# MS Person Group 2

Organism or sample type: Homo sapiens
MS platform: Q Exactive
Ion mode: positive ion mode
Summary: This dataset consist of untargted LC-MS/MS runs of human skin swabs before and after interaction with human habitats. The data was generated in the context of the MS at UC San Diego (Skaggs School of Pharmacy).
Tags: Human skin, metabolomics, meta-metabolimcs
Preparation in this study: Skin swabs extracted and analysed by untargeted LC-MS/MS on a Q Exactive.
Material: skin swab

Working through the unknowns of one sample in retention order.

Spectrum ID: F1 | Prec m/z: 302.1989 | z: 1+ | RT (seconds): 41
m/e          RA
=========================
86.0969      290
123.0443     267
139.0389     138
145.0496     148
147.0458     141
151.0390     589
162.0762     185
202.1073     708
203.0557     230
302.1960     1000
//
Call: Low-mass fragments fit 86.0969 C5H12N+. Often a marker: 86.0969 (leucine or isoleucine immonium); isomers are possible.

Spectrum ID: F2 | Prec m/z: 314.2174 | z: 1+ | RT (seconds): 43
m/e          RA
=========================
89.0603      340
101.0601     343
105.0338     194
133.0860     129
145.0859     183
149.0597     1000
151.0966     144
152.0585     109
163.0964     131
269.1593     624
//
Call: Neutral losses: C2H7N to 269.1593. Main product ions: 269.1593 C11H25O7+, 149.0597 C9H9O2+, 145.0859 C7H13O3+, 105.0338 C7H5O+, 101.0601 C5H9O2+, 89.0603 C4H9O2+. Tentative composition C13H32NO7+. Confidence 0.70.

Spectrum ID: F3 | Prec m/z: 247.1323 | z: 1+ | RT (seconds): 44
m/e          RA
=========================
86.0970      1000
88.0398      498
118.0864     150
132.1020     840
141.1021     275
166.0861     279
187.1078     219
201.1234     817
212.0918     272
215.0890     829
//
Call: Low-mass fragments fit 86.0970 C5H12N+. Often a marker: 86.0970 (leucine or isoleucine immonium); isomers are possible.

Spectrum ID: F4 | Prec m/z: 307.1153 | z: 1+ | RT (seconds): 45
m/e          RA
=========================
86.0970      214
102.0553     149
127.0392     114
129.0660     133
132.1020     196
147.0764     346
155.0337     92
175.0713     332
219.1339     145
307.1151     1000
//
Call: Low-mass fragments fit 147.0764 C5H11N2O3+, 132.1020 C6H14NO2+, 129.0660 C5H9N2O2+, 102.0553 C4H8NO2+, 86.0970 C5H12N+. Often a marker: 86.0970 (leucine or isoleucine immonium); isomers are possible.

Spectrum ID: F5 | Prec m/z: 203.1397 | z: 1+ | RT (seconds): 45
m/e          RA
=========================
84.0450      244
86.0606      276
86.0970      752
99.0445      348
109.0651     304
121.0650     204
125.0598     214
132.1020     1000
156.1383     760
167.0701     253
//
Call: Assigned ions: 132.1020 C6H14NO2+, 99.0445 C5H7O2+, 86.0970 C5H12N+. Tentative composition C9H19N2O3+. Confidence 0.59.

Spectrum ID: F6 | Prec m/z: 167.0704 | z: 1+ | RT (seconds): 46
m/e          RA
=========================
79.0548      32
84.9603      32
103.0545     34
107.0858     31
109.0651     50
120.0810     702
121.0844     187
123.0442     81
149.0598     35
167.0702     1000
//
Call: Low-mass fragments fit 123.0442 C7H7O2+, 109.0651 C7H9O+.

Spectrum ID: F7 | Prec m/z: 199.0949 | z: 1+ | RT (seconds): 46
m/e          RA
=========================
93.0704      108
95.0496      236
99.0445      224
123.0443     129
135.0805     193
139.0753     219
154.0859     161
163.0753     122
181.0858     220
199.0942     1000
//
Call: Low-mass fragments fit 135.0805 C9H11O+, 123.0443 C7H7O2+, 99.0445 C5H7O2+.

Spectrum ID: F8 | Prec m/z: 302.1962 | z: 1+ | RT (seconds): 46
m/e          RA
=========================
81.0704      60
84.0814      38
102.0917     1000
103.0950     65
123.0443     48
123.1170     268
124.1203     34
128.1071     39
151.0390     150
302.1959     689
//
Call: Fragment formulas: 123.1170 C9H15+, 102.0917 C5H12NO+. [M+H]+ of C15H27NO5, probably CC1(C)CC(OC(=O)CCC(=O)O)CC(C)(C)N1CCO. Confidence 0.71.
Structure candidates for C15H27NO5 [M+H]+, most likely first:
- CC1(C)CC(OC(=O)CCC(=O)O)CC(C)(C)N1CCO, p=0.71
- something else, p=0.29

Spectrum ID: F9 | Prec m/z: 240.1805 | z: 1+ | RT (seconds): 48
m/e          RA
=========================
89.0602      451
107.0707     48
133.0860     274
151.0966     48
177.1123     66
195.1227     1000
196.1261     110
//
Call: Neutral losses: C2H7N to 195.1227. Fragment formulas: 195.1227 C8H19O5+, 177.1123 C8H17O4+, 151.0966 C6H15O4+, 107.0707 C4H11O3+, 89.0602 C4H9O2+. [M+NH4]+ of C10H22O5, probably 3,6,9,12-Tetraoxatetradecan-1-ol, CCOCCOCCOCCOCCO. Likely class: Organooxygen compounds. Confidence 0.73.
Structure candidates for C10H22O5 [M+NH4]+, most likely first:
- 3,6,9,12-Tetraoxatetradecan-1-ol, CCOCCOCCOCCOCCO, p=0.73
- something else, p=0.27

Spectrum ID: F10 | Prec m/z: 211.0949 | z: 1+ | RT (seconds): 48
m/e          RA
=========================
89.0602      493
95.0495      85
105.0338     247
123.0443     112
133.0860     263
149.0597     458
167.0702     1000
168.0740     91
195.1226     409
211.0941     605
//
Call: Tentative composition C9H16NaO4+. The call may need more than this one scan.

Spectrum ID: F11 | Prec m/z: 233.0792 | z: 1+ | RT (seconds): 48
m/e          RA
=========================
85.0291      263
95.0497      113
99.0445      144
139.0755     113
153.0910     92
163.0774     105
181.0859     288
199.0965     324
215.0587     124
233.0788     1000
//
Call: Low-mass fragments fit 99.0445 C5H7O2+, 95.0497 C6H7O+, 85.0291 C4H5O2+.

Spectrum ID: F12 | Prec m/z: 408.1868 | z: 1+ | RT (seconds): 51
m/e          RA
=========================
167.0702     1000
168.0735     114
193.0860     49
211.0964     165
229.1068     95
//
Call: Fragment formulas: 211.0964 C11H15O4+, 167.0702 C9H11O3+. Tentatively COc1cc(CC(O)CO)cc(OC)c1OC1OC(CO)C(O)C(O)C1O or a related isomer (C17H26O10, [M+NH4]+). Confidence 0.53.
Structure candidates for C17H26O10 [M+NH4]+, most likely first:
- COc1cc(CC(O)CO)cc(OC)c1OC1OC(CO)C(O)C(O)C1O, p=0.53
- Todatriol glucoside, COc1cc(CC(O)COC2OC(CO)C(O)C(O)C2O)cc(O)c1OC, p=0.10
- COc1cc(CC(O)COC2OC(CO)C(O)C(O)C2O)cc(OC)c1O, p=0.06
- something else, p=0.31

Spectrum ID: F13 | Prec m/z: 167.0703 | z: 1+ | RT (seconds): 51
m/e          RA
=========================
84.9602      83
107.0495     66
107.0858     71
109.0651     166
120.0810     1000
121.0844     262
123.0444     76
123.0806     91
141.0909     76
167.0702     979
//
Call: Low-mass fragments fit 123.0444 C7H7O2+, 109.0651 C7H9O+, 107.0858 C8H11+, 107.0495 C7H7O+.

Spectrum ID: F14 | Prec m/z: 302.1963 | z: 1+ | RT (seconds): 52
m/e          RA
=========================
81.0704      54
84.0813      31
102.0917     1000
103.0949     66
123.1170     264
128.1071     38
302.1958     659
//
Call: Main product ions: 123.1170 C9H15+, 102.0917 C5H12NO+, 81.0704 C6H9+. [M+H]+ of C15H27NO5; best candidate, uncertain: CC1(C)CC(OC(=O)CCC(=O)O)CC(C)(C)N1CCO. Confidence 0.66.
Structure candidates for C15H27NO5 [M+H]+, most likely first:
- CC1(C)CC(OC(=O)CCC(=O)O)CC(C)(C)N1CCO, p=0.66
- CC1(C)CC(O)CC(C)(C)N1CCOC(=O)CCC(=O)O, p=0.05
- CCON1C(C)(C)CC(OC(=O)CCC(=O)O)CC1(C)C, p=0.04
- CC(O)N1C(C)(C)CC(OC(=O)CCC(=O)O)CC1(C)C, p=0.03
- something else, p=0.22

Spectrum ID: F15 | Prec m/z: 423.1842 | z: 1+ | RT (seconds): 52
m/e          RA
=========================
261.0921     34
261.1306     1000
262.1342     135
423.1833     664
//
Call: Neutral losses: C6H10O5 to 261.1306. Likely formula C16H32O11 ([M+Na]+, ion C16H32NaO11+). Confidence 0.78.
Structure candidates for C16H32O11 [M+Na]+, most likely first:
- OCCOCCOCCOCCOCCOC1OC(CO)C(O)C(O)C1O (in silico), p=0.10
- something else, p=0.90

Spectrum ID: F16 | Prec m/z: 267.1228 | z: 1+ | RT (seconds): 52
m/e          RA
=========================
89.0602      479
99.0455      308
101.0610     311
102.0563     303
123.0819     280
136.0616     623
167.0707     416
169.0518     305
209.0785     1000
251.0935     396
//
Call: Low-mass fragments fit 89.0602 C4H9O2+. Often a marker: 89.0602 (polyethylene glycol unit); isomers are possible.

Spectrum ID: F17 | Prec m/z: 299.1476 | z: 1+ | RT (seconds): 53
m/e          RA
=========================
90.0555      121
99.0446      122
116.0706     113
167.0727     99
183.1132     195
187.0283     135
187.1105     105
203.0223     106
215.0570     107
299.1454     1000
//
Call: Low-mass fragments fit 116.0706 C5H10NO2+, 99.0446 C5H7O2+, 90.0555 C3H8NO2+.

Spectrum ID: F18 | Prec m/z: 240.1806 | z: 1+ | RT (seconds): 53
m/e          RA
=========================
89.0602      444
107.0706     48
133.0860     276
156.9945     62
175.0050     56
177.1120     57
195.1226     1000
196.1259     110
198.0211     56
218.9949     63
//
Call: Neutral losses: C2H7N to 195.1226. [M+NH4]+ of C10H22O5, probably 3,6,9,12-Tetraoxatetradecan-1-ol, CCOCCOCCOCCOCCO. Likely class: Organooxygen compounds. Confidence 0.72.
Structure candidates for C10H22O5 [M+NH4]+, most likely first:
- 3,6,9,12-Tetraoxatetradecan-1-ol, CCOCCOCCOCCOCCO, p=0.72
- something else, p=0.28

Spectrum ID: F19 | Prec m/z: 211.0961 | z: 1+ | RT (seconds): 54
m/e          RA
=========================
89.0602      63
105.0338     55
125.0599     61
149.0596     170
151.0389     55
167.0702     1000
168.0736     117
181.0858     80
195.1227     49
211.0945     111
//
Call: Tentative composition C11H15O4+. A better scan would help confirm this. Confidence 0.87.

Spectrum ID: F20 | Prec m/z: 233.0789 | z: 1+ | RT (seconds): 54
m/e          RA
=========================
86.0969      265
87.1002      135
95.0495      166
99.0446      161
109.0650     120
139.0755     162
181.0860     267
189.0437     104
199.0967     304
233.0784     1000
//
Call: Low-mass fragments fit 109.0650 C7H9O+, 99.0446 C5H7O2+, 95.0495 C6H7O+, 86.0969 C5H12N+. Often a marker: 86.0969 (leucine or isoleucine immonium); isomers are possible.

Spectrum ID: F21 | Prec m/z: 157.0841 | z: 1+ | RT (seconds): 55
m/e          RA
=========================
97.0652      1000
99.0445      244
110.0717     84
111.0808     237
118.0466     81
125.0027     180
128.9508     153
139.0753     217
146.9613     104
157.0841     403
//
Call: Tentative composition C6H14NaO3+. The call may need more than this one scan.

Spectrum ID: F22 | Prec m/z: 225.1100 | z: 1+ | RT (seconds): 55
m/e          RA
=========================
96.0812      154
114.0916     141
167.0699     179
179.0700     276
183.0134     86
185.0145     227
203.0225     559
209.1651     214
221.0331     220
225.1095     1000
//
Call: Likely formula C10H18O4 ([M+Na]+, ion C10H18NaO4+). Much of the strong signal is not assigned to this ion.

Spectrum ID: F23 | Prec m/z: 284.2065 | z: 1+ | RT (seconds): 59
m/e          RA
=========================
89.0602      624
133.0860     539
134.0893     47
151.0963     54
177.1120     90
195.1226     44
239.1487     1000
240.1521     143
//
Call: Neutral losses: C2H7N to 239.1487. Assigned ions: 239.1487 C10H23O6+, 133.0860 C6H13O3+, 89.0602 C4H9O2+. [M+NH4]+ of C12H26O6; best candidate, uncertain: 3,6,9,12,15-Pentaoxaheptadecan-1-ol, CCOCCOCCOCCOCCOCCO. Likely class: Organooxygen compounds. Confidence 0.55.
Structure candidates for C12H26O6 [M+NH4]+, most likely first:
- 3,6,9,12,15-Pentaoxaheptadecan-1-ol, CCOCCOCCOCCOCCOCCO, p=0.55
- something else, p=0.45

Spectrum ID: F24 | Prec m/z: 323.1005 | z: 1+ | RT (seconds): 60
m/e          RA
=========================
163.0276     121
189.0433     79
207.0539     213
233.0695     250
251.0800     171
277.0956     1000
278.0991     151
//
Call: Likely metal adduct ion. Confidence 0.51.

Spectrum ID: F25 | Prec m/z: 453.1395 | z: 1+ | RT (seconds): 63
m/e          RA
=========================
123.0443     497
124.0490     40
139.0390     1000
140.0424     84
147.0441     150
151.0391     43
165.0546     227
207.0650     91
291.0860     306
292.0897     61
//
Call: Neutral losses: C6H10O5 to 291.0860. Peaks explained: 291.0860 C15H15O6+, 139.0390 C7H7O3+, 123.0443 C7H7O2+. Tentatively Catechin 7-O-glucopyranoside, OCC1OC(Oc2cc(O)c3c(c2)OC(c2ccc(O)c(O)c2)C(O)C3)C(O)C(O)C1O or a related isomer (C21H24O11, [M+H]+). Likely class: Flavonoids. Confidence 0.50.
Structure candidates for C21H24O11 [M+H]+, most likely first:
- Catechin 7-O-glucopyranoside, OCC1OC(Oc2cc(O)c3c(c2)OC(c2ccc(O)c(O)c2)C(O)C3)C(O)C(O)C1O, p=0.50
- Catechin-5-O-glucoside, OCC1OC(Oc2cc(O)cc3c2CC(O)C(c2ccc(O)c(O)c2)O3)C(O)C(O)C1O, p=0.17
- Catechin 4'-O-glucopyranoside, OCC1OC(Oc2ccc(C3Oc4cc(O)cc(O)c4CC3O)cc2O)C(O)C(O)C1O, p=0.07
- Catechin 3'-glucoside, OCC1OC(Oc2cc(C3Oc4cc(O)cc(O)c4CC3O)ccc2O)C(O)C(O)C1O, p=0.05
- something else, p=0.21

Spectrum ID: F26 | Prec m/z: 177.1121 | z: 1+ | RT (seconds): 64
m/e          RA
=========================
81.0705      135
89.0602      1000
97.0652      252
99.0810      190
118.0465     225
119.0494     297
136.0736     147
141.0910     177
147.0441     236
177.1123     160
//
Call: The ion at 89.0602 would be the monomer if this is a proton-bound dimer. Neutral losses: 2 H2O to 141.0910. Low-mass fragments fit 99.0810 C6H11O+, 89.0602 C4H9O2+. Often a marker: 89.0602 (polyethylene glycol unit); isomers are possible. Candidate ion formulas, none certain: C8H17O4+ (score 0.48, explains 59%).

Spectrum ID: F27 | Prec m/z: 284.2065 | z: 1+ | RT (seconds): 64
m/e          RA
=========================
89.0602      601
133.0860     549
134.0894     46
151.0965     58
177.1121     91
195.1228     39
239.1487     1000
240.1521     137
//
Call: Neutral losses: C2H7N to 239.1487. Fragments: 239.1487 C10H23O6+, 151.0965 C6H15O4+, 133.0860 C6H13O3+, 89.0602 C4H9O2+. [M+NH4]+ of C12H26O6; best candidate, uncertain: 3,6,9,12,15-Pentaoxaheptadecan-1-ol, CCOCCOCCOCCOCCOCCO. Likely class: Organooxygen compounds. Confidence 0.55.
Structure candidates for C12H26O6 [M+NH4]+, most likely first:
- 3,6,9,12,15-Pentaoxaheptadecan-1-ol, CCOCCOCCOCCOCCOCCO, p=0.55
- something else, p=0.45

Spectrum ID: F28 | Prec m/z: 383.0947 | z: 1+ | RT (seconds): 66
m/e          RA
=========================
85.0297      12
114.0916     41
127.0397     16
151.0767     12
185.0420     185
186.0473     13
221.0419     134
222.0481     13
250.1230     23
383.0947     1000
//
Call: Neutral losses: C6H10O5 to 221.0419. Likely formula C15H20O10 ([M+Na]+, ion C15H20NaO10+). A better scan would help confirm this. Confidence 0.90.
Structure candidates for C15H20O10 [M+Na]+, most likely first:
- Benzoic acid + 1O, 2MeO, O-Hex, COc1cc(C(=O)OC2OC(CO)C(O)C(O)C2O)cc(OC)c1O, p=0.08
- Glucosyringic acid, COc1cc(C(=O)O)cc(OC)c1OC1OC(CO)C(O)C(O)C1O, p=0.06
- something else, p=0.86

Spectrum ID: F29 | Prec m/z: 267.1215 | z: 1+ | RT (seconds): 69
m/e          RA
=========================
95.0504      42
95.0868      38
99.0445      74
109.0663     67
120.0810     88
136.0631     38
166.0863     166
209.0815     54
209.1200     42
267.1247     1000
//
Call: Low-mass fragments fit 120.0810 C8H10N+, 99.0445 C5H7O2+. Often a marker: 120.0810 (phenylalanine immonium); isomers are possible.

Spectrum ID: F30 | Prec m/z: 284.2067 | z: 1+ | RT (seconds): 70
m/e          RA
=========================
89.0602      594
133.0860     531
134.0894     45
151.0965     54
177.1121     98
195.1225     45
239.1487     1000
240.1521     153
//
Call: Neutral losses: C2H7N to 239.1487. Fragment formulas: 239.1487 C10H23O6+, 151.0965 C6H15O4+, 133.0860 C6H13O3+, 89.0602 C4H9O2+. [M+NH4]+ of C12H26O6; best candidate, uncertain: 3,6,9,12,15-Pentaoxaheptadecan-1-ol, CCOCCOCCOCCOCCOCCO. Likely class: Organooxygen compounds. Confidence 0.55.
Structure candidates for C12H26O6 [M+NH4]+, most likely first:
- 3,6,9,12,15-Pentaoxaheptadecan-1-ol, CCOCCOCCOCCOCCOCCO, p=0.55
- something else, p=0.45

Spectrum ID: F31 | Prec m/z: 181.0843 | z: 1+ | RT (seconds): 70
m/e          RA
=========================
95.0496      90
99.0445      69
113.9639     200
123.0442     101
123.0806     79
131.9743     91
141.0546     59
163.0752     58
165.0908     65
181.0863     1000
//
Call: Low-mass fragments fit 141.0546 C7H9O3+, 123.0442 C7H7O2+, 99.0445 C5H7O2+.

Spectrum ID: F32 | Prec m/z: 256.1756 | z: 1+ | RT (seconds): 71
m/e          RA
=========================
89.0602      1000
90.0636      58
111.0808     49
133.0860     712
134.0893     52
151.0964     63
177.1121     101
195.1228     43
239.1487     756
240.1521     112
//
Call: Neutral losses: NH3 to 239.1487. Assigned ions: 239.1487 C10H23O6+, 133.0860 C6H13O3+, 89.0602 C4H9O2+. [M+NH4]+ of C10H22O6, probably pentaethylene glycol, OCCOCCOCCOCCOCCO. Likely class: Organooxygen compounds. Confidence 0.89.
Structure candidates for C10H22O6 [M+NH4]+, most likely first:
- pentaethylene glycol, OCCOCCOCCOCCOCCO, p=0.89
- something else, p=0.11

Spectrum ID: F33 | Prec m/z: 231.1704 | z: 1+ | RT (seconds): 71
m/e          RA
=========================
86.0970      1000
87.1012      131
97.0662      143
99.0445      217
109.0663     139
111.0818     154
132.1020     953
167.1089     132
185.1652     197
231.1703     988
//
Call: Neutral losses: CH2O2 to 185.1652. Likely formula C11H22N2O3 ([M+H]+, ion C11H23N2O3+). A better scan would help confirm this. Confidence 0.76.
Structure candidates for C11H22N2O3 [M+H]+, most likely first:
- 2-(5-aminopentanoylamino)-4-methylpentanoic acid, CC(C)CC(NC(=O)CCCCN)C(=O)O, p=0.18
- Valylleucine, CC(C)CC(NC(=O)C(N)C(C)C)C(=O)O, p=0.09
- something else, p=0.73

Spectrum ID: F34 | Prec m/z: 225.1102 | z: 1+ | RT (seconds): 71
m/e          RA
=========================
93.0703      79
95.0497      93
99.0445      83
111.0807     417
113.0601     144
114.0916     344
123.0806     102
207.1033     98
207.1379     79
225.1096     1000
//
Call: Assigned ions: 113.0601 C6H9O2+, 111.0807 C7H11O+. Tentative composition C10H18NaO4+. Confidence 0.85.
Structure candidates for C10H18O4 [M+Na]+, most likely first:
- Sebacic acid, O=C(O)CCCCCCCCC(=O)O, p=0.12
- something else, p=0.88
